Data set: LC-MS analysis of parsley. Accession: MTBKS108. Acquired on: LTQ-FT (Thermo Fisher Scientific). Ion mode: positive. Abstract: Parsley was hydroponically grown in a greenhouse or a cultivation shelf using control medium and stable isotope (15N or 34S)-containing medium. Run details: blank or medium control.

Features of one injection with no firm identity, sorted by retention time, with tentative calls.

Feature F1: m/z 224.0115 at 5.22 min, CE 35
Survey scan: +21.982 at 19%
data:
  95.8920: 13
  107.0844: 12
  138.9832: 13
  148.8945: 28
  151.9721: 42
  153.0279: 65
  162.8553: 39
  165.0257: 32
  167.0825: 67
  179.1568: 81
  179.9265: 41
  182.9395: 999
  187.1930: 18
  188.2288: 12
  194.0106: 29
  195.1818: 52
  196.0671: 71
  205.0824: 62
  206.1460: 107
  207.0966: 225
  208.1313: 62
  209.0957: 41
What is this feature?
Reads as inorganic or metal-containing ion. A better scan would help confirm this.

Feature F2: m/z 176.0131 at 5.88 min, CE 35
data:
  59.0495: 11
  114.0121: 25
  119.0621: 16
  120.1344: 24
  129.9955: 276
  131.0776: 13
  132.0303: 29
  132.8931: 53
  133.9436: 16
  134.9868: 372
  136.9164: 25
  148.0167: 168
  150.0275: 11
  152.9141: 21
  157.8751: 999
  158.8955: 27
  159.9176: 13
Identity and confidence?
Reads as inorganic or metal-containing ion.

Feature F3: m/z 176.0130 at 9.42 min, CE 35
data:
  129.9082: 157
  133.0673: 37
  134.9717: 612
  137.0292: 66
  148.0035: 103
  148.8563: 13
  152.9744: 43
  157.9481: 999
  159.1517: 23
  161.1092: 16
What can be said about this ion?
Reads as inorganic or metal-containing ion. The spectrum may be mixed.
